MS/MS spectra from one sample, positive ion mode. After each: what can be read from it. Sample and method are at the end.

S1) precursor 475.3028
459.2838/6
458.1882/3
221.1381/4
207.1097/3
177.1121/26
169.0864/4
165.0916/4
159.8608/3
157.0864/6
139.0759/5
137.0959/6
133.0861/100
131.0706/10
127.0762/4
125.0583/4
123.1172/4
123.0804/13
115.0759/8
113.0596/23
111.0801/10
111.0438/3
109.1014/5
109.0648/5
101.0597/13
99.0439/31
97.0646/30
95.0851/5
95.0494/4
Formula candidates: C26H44NaO6+ 0.35. Small ions: 157.0864 C8H13O3+, 137.0959 C9H13O+, 133.0861 C6H13O3+, 131.0706 C6H11O3+, 123.0804 C8H11O+, 115.0759 C6H11O2+, 113.0596 C6H9O2+, 101.0597 C5H9O2+, 99.0439 C5H7O2+, 97.0646 C6H9O+, 95.0851 C7H11+. Eluted at 137 s.

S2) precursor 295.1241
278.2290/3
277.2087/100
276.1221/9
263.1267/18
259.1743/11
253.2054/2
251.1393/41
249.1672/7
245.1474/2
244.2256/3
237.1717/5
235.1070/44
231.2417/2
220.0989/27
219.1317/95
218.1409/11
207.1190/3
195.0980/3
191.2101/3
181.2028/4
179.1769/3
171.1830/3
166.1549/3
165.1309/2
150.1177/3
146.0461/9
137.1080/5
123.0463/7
Small ions: 137.1080 C8H13N2+. Eluted at 174 s.

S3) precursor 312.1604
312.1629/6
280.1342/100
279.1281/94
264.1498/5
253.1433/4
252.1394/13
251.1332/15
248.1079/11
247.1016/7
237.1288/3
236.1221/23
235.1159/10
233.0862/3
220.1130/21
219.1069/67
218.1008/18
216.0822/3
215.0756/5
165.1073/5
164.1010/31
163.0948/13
Neutral losses: CH4O to 280.1342, C2H4O2 to 252.1394. Eluted at 176 s.

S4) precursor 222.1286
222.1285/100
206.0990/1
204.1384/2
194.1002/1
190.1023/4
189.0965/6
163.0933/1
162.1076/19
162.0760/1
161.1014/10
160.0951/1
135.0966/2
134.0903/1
Neutral losses: CH4O to 190.1023, C2H4O2 to 162.1076. Eluted at 181 s.

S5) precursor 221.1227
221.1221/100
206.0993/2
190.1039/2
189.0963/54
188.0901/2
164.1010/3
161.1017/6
Neutral losses: CH4O to 189.0963, C2H4O2 to 161.1017. Eluted at 187 s.

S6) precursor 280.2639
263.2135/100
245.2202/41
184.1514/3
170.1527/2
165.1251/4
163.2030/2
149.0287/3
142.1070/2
Tentative composition C18H34NO+. Some main peaks are unassigned, so the spectrum may be mixed. Eluted at 410 s.

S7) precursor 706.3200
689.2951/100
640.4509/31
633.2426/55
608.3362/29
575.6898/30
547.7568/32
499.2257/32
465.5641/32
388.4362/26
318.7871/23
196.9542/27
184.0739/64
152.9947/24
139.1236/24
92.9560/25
Neutral losses: NH3 to 689.2951. Small ions: 139.1236 C8H15N2+. Eluted at 608 s.

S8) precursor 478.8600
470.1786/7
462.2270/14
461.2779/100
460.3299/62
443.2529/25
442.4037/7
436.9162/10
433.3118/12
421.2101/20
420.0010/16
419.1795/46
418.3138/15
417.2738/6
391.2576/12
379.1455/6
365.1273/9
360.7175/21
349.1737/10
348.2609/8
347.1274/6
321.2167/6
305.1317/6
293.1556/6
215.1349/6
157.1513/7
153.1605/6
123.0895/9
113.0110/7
Likely inorganic or metal-containing ion. This scan alone may not settle the call. (p = 0.78). Eluted at 620 s.

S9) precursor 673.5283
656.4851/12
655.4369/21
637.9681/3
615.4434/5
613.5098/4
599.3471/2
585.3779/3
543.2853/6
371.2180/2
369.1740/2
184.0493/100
Tentative composition C37H74N2O6P+. (p = 0.56). Eluted at 855 s.

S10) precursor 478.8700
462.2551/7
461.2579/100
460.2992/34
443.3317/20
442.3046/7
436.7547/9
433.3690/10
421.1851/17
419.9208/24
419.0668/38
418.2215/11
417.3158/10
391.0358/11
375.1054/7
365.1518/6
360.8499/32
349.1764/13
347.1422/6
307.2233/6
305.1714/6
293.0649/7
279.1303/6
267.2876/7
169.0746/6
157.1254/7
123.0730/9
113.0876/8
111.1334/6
Likely inorganic or metal-containing ion. This scan alone may not settle the call. (p = 0.78). Eluted at 945 s.

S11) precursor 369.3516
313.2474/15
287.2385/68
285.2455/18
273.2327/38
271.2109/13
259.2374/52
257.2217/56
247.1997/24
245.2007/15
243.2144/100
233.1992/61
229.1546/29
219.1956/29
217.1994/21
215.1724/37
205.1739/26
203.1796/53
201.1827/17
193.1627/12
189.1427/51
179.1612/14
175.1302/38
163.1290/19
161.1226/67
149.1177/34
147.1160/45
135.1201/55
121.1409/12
Composition C27H45+; not identified further. This scan alone may not settle the call. Some main peaks are unassigned, so the spectrum may be mixed. Eluted at 1578 s.

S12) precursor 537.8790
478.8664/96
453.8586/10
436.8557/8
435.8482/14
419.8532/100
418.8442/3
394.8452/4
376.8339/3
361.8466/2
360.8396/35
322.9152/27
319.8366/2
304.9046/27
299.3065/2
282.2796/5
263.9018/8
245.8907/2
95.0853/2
Likely inorganic or metal-containing ion. (p = 0.80). Eluted at 2027 s.

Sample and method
MS platform: LTQ Velos ETD
Run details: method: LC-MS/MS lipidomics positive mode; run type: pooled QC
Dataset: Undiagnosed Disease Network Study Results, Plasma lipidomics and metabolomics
